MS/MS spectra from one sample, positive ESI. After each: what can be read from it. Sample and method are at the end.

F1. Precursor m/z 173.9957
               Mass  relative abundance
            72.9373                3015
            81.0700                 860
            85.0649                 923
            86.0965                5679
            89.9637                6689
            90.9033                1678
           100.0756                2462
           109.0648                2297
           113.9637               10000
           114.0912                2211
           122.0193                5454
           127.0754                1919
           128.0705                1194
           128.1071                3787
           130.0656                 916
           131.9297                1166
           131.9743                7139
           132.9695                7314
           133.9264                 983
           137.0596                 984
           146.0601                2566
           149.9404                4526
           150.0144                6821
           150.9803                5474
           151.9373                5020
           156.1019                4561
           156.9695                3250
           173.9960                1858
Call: Probably not a sample metabolite as such: iron adduct ion, FeC3H8N3O2+. A better scan would help confirm this. Elutes at 2.3 min.

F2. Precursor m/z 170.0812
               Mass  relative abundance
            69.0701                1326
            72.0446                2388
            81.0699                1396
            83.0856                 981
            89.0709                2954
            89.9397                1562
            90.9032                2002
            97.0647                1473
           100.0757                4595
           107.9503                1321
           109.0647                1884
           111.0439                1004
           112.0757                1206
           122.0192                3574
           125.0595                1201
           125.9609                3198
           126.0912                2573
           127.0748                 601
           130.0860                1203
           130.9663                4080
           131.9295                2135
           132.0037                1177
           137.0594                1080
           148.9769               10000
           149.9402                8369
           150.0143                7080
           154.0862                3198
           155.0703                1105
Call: Likely inorganic or metal-containing ion. A better scan would help confirm this. Elutes at 2.4 min.

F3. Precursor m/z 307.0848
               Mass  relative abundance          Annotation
            65.0389                 296             C5H5+
            93.0335                 568            C6H5O+
            95.0603                 192           C5H7N2+
            96.0678                  55
           108.0445                 349           C6H6NO+
           120.0443                 821 C7H6NO+ (piece *c1ccc(NC=O)cc1)
           122.0603                  70
           122.0712                 299 C6H8N3+ (piece *Nc1nc(C)cc(C)n1)
           123.0790                1243          C6H9N3+•
           124.0868                3562 C6H10N3+ (piece *Nc1nc(C)cc(C)n1)
           125.0905                  61
           136.0393                 989          C7H6NO2+
           138.0549                 449          C7H8NO2+
           148.0504                 965          C7H6N3O+
           184.0062                2421 C7H6NO3S+ (piece *S(=O)(=O)c1ccc(NC=O)cc1)
           186.0322                  79
           204.0438                4119       C6H10N3O3S+
           205.0473                 205
           213.1135                  76
           241.1079                1431 C13H13N4O+ (loss of H2O2S)
           307.0851               10000         precursor
Call: Likely Cc1cc(C)nc(NS(=O)(=O)c2ccc(NC=O)cc2)n1 (C13H14N4O3S, [M+H]+). Class: Benzene and substituted derivatives. Elutes at 2.3 min.
Possible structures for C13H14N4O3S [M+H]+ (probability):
0.73 Cc1cc(C)nc(NS(=O)(=O)c2ccc(NC=O)cc2)n1
0.27 something else

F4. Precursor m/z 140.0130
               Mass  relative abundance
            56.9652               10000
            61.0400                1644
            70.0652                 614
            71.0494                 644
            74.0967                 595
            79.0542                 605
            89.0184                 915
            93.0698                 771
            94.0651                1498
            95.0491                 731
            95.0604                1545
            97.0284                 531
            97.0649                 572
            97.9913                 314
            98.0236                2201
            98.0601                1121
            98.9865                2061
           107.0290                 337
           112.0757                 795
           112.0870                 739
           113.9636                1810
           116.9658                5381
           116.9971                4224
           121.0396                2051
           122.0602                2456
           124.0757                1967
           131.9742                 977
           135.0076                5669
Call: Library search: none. No confident formula. Elutes at 2.4 min.

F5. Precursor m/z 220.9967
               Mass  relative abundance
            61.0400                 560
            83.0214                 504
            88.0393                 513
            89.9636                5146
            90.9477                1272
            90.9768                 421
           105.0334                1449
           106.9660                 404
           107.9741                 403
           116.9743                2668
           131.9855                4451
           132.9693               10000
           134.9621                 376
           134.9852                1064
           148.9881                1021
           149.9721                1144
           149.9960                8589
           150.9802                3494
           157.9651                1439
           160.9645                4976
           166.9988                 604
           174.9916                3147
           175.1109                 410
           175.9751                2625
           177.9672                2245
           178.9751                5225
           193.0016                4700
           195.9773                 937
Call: Likely inorganic or metal-containing ion. Elutes at 2.3 min.

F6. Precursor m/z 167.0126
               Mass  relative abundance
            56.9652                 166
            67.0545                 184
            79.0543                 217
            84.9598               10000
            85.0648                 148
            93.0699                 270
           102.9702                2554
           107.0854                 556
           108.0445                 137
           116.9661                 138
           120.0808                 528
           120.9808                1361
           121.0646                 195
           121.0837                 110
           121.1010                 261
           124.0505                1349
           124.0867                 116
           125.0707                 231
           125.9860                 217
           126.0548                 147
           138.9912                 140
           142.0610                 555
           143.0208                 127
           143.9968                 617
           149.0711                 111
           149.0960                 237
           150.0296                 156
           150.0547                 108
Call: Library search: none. No confident formula. Elutes at 2.3 min.

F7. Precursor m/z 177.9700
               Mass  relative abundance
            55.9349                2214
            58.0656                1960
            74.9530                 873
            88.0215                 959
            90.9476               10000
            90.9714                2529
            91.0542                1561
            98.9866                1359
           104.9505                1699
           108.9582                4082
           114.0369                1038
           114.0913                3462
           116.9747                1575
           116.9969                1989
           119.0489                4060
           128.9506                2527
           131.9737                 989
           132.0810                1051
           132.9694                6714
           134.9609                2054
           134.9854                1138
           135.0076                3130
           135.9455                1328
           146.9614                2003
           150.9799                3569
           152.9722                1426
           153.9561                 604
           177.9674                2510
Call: Likely inorganic or metal-containing ion. Elutes at 2.4 min.

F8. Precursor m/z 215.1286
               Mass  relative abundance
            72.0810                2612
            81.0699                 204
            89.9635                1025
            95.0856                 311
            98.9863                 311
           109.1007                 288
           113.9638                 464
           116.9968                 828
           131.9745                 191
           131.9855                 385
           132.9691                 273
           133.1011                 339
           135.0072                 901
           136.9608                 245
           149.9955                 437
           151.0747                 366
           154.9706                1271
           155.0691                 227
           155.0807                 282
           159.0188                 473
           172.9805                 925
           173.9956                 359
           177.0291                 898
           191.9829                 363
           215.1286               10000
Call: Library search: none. No confident formula. By mass alone: 109.1007 C8H13+, 95.0856 C7H11+, 81.0699 C6H9+, 72.0810 C4H10N+. Elutes at 2.2 min.

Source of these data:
Acquired on: Q Exactive
Method: C18 RP-UHPLC positive mode, Q Exactive
Run type: blank
Study: SEED Grants - - Urine
Repository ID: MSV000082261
